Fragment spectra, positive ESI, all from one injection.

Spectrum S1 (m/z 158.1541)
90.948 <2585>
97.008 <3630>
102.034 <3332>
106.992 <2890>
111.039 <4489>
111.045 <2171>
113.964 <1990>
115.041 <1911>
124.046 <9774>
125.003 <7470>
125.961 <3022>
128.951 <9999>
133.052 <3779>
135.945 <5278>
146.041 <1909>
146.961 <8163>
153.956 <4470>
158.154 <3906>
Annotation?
Likely formula C9H19NO ([M+H]+, ion C9H20NO+). Some main peaks are unassigned, so the spectrum may be mixed. Eluted at 2.4 min.

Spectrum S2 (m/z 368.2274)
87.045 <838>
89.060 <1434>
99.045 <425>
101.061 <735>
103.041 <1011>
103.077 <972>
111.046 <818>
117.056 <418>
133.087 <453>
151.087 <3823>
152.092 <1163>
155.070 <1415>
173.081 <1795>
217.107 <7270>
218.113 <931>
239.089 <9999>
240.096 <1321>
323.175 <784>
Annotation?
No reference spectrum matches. No formula scored well. Low-mass fragments fit 111.046 C6H7O2+, 103.077 C5H11O2+, 101.061 C5H9O2+, 89.060 C4H9O2+, 87.045 C4H7O2+. Eluted at 2.4 min.

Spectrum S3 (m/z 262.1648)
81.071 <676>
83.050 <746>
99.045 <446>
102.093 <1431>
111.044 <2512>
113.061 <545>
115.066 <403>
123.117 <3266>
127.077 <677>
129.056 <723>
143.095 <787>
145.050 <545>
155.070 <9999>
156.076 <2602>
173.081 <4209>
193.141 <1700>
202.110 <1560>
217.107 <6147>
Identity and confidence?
Likely formula C12H23NO5 ([M+H]+, ion C12H24NO5+). This scan alone may not settle the call. Confidence 0.81. Eluted at 2.4 min.
Peak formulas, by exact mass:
- 217.107 = C10H17O5+ loss of C2H7N
- 145.050 = C6H9O4+
- 129.056 = C6H9O3+
- 127.077 = C7H11O2+
- 123.117 = C9H15+
- 113.061 = C6H9O2+
- 111.044 = C6H7O2+
- 102.093 = C5H12NO+
- 99.045 = C5H7O2+
- 83.050 = C5H7O+
- 81.071 = C6H9+

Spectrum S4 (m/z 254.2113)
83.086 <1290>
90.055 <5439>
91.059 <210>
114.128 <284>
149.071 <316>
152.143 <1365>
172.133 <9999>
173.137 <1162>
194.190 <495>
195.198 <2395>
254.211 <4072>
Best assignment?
Tentative composition C15H28NO2+. Confidence 0.55. Eluted at 2.4 min.
Peak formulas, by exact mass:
- 254.211 = C15H28NO2+ (precursor)
- 194.190 = C13H24N+ loss of C2H4O2
- 172.133 = C9H18NO2+ loss of C6H10
- 152.143 = C10H18N+
- 90.055 = C3H8NO2+
- 83.086 = C6H11+

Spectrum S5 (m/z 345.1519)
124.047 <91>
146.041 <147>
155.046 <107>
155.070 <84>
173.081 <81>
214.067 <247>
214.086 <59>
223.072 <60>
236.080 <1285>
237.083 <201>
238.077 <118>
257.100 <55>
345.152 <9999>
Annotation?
Composition C14H26NaO8+; not identified further. This ion alone may not settle the call. Eluted at 2.4 min.

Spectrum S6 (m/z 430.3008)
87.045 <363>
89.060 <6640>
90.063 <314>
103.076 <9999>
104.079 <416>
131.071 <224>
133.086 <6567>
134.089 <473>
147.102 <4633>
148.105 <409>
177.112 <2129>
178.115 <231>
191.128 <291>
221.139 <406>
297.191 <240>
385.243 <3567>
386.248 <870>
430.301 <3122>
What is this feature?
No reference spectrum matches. No formula scored well. Precursor loses C2H7N to 385.243. Low-mass fragments fit 89.060 C4H9O2+. Often a marker: 89.060 (polyethylene glycol unit); isomers are possible. Eluted at 2.4 min.

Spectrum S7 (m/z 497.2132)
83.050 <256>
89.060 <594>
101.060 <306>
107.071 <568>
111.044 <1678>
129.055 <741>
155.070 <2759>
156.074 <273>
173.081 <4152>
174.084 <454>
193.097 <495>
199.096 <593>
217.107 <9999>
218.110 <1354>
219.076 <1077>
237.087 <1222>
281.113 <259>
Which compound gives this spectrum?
Reads as magnesium adduct ion (MgC17H37N4O9S+). This scan alone may not settle the call. Confidence 0.80. Eluted at 2.4 min.

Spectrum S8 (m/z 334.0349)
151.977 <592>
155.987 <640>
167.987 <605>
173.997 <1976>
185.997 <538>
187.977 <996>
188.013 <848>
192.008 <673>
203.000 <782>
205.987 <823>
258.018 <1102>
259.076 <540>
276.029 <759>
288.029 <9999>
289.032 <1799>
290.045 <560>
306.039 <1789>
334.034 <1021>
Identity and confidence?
Reads as iron adduct ion (FeC11H18O8+). Confidence 0.80. Eluted at 2.4 min.

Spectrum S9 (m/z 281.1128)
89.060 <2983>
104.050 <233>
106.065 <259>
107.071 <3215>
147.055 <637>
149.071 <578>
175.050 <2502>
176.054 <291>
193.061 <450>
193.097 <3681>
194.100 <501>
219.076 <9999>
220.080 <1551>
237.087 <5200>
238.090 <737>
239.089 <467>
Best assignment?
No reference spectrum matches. Ranked ion formulas (unconfirmed): C13H17N2O5+ 0.10. Low-mass fragments fit 107.071 C4H11O3+, 89.060 C4H9O2+. Often a marker: 89.060 (polyethylene glycol unit); isomers are possible. Eluted at 2.4 min.

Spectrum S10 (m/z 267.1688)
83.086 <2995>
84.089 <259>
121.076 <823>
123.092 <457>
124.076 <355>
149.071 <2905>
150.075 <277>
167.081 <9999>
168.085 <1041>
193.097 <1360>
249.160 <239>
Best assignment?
Tentative composition C14H23N2O3+. Confidence 0.86. Eluted at 2.4 min.
Peak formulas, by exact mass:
- 193.097 = C10H13N2O2+ loss of C4H10O
- 167.081 = C8H11N2O2+
- 149.071 = C8H9N2O+
- 123.092 = C7H11N2+
- 121.076 = C7H9N2+
- 83.086 = C6H11+

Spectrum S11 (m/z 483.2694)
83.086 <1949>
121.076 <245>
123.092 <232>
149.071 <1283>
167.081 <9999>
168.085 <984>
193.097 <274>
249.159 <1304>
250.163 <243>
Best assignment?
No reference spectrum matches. Ranked ion formulas (unconfirmed): C28H39N2O3S+ 0.13. Low-mass fragments fit 83.086 C6H11+. Eluted at 2.4 min.

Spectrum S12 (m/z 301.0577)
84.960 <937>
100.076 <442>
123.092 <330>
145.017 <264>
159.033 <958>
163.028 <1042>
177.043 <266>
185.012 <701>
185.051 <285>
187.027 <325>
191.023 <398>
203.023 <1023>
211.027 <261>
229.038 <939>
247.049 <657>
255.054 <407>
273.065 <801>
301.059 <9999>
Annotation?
Likely metal adduct ion. Confidence 0.79. Eluted at 2.4 min.

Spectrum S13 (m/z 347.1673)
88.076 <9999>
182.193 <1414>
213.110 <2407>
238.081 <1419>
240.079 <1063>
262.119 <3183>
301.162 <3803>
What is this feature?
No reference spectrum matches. No formula scored well. Precursor loses CH2O2 to 301.162. Low-mass fragments fit 88.076 C4H10NO+. Eluted at 2.5 min.

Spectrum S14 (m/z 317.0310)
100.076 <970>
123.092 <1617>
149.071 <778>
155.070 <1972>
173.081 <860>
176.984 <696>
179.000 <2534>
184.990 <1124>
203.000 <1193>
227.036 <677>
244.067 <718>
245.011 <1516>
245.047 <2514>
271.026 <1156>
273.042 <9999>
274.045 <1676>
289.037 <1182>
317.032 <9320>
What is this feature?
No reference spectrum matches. Ranked ion formulas (unconfirmed): C9H15KN2O6P+ 0.10. Precursor loses CO to 289.037, CO2 to 273.042, CH2O2 to 271.026, C5H8O4 to 184.990. Eluted at 2.5 min.

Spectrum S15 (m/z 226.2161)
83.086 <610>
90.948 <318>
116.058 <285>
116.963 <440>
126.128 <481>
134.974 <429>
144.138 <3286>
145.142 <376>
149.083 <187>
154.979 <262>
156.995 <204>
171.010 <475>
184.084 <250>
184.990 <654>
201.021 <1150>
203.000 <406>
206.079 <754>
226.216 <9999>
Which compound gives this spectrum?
Likely formula C14H27NO ([M+H]+, ion C14H28NO+). Eluted at 2.5 min.

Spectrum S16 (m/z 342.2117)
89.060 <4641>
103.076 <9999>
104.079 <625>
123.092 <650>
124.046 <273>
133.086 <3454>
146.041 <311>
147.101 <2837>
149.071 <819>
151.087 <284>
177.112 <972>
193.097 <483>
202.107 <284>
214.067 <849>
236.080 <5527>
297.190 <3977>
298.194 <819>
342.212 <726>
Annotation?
[M+NH4]+ of C14H28O8; a weak lead is COCCOCCOCCOCCOCCOCCOC=O or something close to it. Confidence 0.51. Eluted at 2.5 min.
Possible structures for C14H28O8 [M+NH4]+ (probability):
- COCCOCCOCCOCCOCCOCCOC=O, p=0.33
- not listed, p=0.67
Peak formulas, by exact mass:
- 342.212 = C14H32NO8+ (precursor)
- 297.190 = C13H29O7+ loss of CH3NO
- 177.112 = C8H17O4+
- 147.101 = C7H15O3+
- 103.076 = C5H11O2+
- 89.060 = C4H9O2+

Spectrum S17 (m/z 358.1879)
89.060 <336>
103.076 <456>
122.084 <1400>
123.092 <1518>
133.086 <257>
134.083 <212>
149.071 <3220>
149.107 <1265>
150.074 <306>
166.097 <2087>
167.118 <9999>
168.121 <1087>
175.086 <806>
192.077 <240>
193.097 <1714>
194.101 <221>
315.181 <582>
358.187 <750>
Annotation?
Likely formula C18H23N5O3 ([M+H]+, ion C18H24N5O3+). Confidence 0.87. Eluted at 2.5 min.
Peak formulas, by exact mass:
- 358.187 = C18H24N5O3+ (precursor)
- 315.181 = C17H23N4O2+ loss of HNCO
- 193.097 = C10H13N2O2+
- 175.086 = C10H11N2O+
- 167.118 = C9H15N2O+
- 166.097 = C8H12N3O+
- 149.107 = C9H13N2+
- 149.071 = C8H9N2O+
- 123.092 = C7H11N2+
- 103.076 = C5H11O2+

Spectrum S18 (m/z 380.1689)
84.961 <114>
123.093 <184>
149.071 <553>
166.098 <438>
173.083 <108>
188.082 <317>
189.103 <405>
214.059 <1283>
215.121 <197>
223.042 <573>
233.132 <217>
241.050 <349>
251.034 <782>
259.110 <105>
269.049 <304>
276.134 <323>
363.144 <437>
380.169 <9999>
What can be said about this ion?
Likely formula C18H23N5O3 ([M+Na]+, ion C18H23N5NaO3+). This ion alone may not settle the call. Confidence 0.80. Eluted at 2.5 min.
Peak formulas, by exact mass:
- 380.169 = C18H23N5NaO3+ (precursor)
- 363.144 = C18H20N4NaO3+ loss of NH3
- 214.059 = C9H9N3NaO2+
- 189.103 = C11H13N2O+
- 188.082 = C10H10N3O+
- 166.098 = C8H12N3O+
- 149.071 = C8H9N2O+
- 123.093 = C7H11N2+

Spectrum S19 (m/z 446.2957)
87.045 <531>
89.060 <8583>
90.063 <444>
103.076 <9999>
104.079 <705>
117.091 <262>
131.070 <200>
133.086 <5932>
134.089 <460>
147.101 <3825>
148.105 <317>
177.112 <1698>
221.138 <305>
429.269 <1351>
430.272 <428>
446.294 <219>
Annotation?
[M+NH4]+ of C19H40O10, probably nonaethylene glycol monomethyl ether, COCCOCCOCCOCCOCCOCCOCCOCCOCCO. Class: Organooxygen compounds. Confidence 0.73. Eluted at 2.5 min.
Possible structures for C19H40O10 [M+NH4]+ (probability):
- nonaethylene glycol monomethyl ether, COCCOCCOCCOCCOCCOCCOCCOCCOCCO, p=0.73
- not listed, p=0.27
Peak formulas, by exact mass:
- 446.294 = C19H44NO10+ (precursor)
- 429.269 = C19H41O10+ loss of NH3
- 177.112 = C8H17O4+
- 147.101 = C7H15O3+ (piece *CCOCCOCCOC)
- 103.076 = C5H11O2+ (piece *CCOCCOC)
- 89.060 = C4H9O2+
- 87.045 = C4H7O2+

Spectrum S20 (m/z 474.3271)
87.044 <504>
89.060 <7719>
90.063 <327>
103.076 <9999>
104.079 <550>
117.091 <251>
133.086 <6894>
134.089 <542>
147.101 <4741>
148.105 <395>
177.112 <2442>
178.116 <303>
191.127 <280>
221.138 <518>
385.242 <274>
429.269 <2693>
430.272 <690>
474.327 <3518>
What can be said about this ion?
Likely formula C21H44O10 ([M+NH4]+, ion C21H48NO10+). Class: Organooxygen compounds. This scan alone may not settle the call. Confidence 0.91. Eluted at 2.5 min.
Peak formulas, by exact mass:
- 474.327 = C21H48NO10+ (precursor)
- 429.269 = C19H41O10+ loss of C2H7N
- 221.138 = C10H21O5+
- 177.112 = C8H17O4+
- 147.101 = C7H15O3+
- 103.076 = C5H11O2+
- 89.060 = C4H9O2+
- 87.044 = C4H7O2+

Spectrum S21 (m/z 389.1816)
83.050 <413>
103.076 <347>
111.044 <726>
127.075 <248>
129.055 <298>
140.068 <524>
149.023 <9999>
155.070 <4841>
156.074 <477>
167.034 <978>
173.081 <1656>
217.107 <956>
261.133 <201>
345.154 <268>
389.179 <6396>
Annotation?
Tentatively 1,4,7,14,17-pentaoxacyclotricosane-8,13,18,23-tetrone, O=C1CCCCC(=O)OCCOC(=O)CCCCC(=O)OCCOCCO1 (C18H28O9, [M+H]+). Confidence 0.63. Eluted at 2.5 min.
Possible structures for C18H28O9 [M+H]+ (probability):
- 1,4,7,14,17-pentaoxacyclotricosane-8,13,18,23-tetrone, O=C1CCCCC(=O)OCCOC(=O)CCCCC(=O)OCCOCCO1, p=0.63
- not listed, p=0.37
Peak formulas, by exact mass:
- 389.179 = C18H29O9+ (precursor)
- 217.107 = C10H17O5+
- 167.034 = C8H7O4+
- 149.023 = C8H5O3+
- 111.044 = C6H7O2+
- 83.050 = C5H7O+

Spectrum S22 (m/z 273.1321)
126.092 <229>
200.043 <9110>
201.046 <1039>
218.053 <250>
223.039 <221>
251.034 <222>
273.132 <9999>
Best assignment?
Likely formula C12H18N4O2 ([M+Na]+, ion C12H18N4NaO2+). This ion alone may not settle the call. Confidence 0.87. Eluted at 2.6 min.
Peak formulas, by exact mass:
- 273.132 = C12H18N4NaO2+ (precursor)
- 200.043 = C8H7N3NaO2+ loss of C4H11N

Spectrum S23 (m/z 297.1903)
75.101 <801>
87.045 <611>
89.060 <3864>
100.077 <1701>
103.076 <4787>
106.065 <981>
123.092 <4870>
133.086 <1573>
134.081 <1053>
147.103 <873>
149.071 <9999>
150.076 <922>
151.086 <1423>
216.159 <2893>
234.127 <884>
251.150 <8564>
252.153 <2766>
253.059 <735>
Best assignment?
Composition C13H29O7+; not identified further. This scan alone may not settle the call. Some main peaks are unassigned, so the spectrum may be mixed. Eluted at 2.6 min.

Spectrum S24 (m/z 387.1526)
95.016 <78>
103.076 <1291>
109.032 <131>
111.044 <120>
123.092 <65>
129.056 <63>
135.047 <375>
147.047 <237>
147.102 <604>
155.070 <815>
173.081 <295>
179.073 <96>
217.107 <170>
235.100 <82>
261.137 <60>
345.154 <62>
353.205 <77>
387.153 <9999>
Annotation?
Tentative composition C18H24N2NaO6+. This ion alone may not settle the call. Confidence 0.84. Eluted at 2.6 min.
Peak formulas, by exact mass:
- 387.153 = C18H24N2NaO6+ (precursor)
- 261.137 = C16H18N2Na+
- 147.102 = C7H15O3+
- 129.056 = C6H9O3+
- 123.092 = C7H11N2+
- 111.044 = C6H7O2+
- 103.076 = C5H11O2+

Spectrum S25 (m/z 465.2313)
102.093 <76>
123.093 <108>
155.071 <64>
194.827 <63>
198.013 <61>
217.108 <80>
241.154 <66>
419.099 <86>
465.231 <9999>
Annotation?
Composition C19H38NaO11+; not identified further. This ion alone may not settle the call. Eluted at 2.6 min.

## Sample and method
Source: Homo sapiens
Instrument: Q Exactive
Preparation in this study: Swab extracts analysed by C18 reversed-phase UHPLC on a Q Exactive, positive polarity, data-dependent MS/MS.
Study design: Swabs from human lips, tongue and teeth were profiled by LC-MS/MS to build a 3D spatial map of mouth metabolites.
Method: C18 RP-UHPLC, Q Exactive, positive mode
Material: mouth swab
Title: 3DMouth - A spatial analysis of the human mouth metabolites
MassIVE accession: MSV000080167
